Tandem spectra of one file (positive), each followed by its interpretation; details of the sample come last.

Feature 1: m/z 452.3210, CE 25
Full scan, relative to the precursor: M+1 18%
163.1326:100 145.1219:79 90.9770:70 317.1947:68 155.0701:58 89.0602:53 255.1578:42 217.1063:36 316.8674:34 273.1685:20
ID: Likely Bis[2-(2-butoxyethoxy)ethyl] hexandioate, CCCCOCCOCCOC(=O)CCCCC(=O)OCCOCCOCCCC or a close isomer (C22H42O8, [M+NH4]+). Estimated probability 0.88. Observed at 1419 s.
Assigned peaks: 217.1063 C10H17O5+; 163.1326 C8H19O3+; 155.0701 C8H11O3+; 145.1219 C8H17O2+; 89.0602 C4H9O2+
Chance of each structure for C22H42O8 [M+NH4]+: Bis[2-(2-butoxyethoxy)ethyl] hexandioate, CCCCOCCOCCOC(=O)CCCCC(=O)OCCOCCOCCCC 34%; bis[2-(2-butoxyethoxy)ethyl] 2-propylpropanedioate, CCCCOCCOCCOC(=O)C(CCC)C(=O)OCCOCCOCCCC 4%; bis[2-[2-(2-methylpropoxy)ethoxy]ethyl] hexanedioate, CC(C)COCCOCCOC(=O)CCCCC(=O)OCCOCCOCC(C)C 4%; bis[2-(2-butoxyethoxy)ethyl] 3-methylpentanedioate, CCCCOCCOCCOC(=O)CC(C)CC(=O)OCCOCCOCCCC 3%; none of these 55%

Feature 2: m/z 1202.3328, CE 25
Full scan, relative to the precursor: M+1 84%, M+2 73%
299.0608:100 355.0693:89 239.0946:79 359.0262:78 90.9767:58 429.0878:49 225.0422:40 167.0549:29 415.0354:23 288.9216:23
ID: Reads as siloxane background ion. Estimated probability 0.95. Observed at 1419 s.

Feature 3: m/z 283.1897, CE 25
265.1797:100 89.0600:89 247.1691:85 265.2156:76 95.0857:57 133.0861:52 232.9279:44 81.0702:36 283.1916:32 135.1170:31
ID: Ion C16H27O4+, likely [M+H]+ of C16H26O4; structure open. Estimated probability 0.78. The spectrum may be mixed. Observed at 1419 s.
Assigned peaks: 283.1916 precursor; 265.1797 C16H25O3+; 247.1691 C16H23O2+; 135.1170 C10H15+; 95.0857 C7H11+; 81.0702 C6H9+

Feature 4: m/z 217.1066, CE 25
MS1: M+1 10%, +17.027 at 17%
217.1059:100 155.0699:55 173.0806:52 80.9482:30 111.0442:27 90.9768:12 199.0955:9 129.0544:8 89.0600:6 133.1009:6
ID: Ion C10H17O5+, likely [M+H]+ of C10H16O5; structure open. Estimated probability 0.79. Observed at 1420 s.
Assigned peaks: 217.1059 precursor; 173.0806 C8H13O4+; 155.0699 C8H11O3+; 129.0544 C6H9O3+; 111.0442 C6H7O2+; 89.0600 C4H9O2+
Chance of each structure: Lactone G (AA-DEG), O=C1CCCCC(=O)OCCOCCO1 as [M+H]+ 29%; bis(2-hydroxyethyl) hexanedioate, O=C(CCCCC(=O)OCCO)OCCO as [M+H-H2O]+ 5%; none of these 66%

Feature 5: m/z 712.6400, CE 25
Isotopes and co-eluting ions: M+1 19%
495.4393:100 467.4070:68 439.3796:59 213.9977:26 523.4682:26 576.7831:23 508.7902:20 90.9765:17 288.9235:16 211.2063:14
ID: No confident formula. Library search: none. Observed at 1420 s.

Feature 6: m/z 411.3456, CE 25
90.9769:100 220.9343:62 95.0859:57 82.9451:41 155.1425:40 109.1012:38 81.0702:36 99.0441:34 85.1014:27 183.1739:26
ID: The ion is C25H47O4+. Possibly formed in the source. The spectrum may be mixed. Observed at 1420 s.

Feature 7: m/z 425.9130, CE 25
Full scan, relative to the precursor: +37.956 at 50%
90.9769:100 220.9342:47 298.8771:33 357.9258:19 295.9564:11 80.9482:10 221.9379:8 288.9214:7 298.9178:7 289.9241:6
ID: Reads as inorganic or metal-containing ion. Estimated probability 0.80. Observed at 1420 s.

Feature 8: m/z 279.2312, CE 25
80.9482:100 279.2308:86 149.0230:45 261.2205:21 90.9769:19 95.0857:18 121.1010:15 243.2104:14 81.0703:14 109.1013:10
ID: The ion is C18H31O2+. The spectrum may be mixed. Observed at 1421 s.

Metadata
Source: Homo sapiens
Instrument: ABI Sciex 6600 TripleTOF
Genotype: circLARP2 knockout
Strain: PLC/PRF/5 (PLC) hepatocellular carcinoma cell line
Material: Cultured cells
Sample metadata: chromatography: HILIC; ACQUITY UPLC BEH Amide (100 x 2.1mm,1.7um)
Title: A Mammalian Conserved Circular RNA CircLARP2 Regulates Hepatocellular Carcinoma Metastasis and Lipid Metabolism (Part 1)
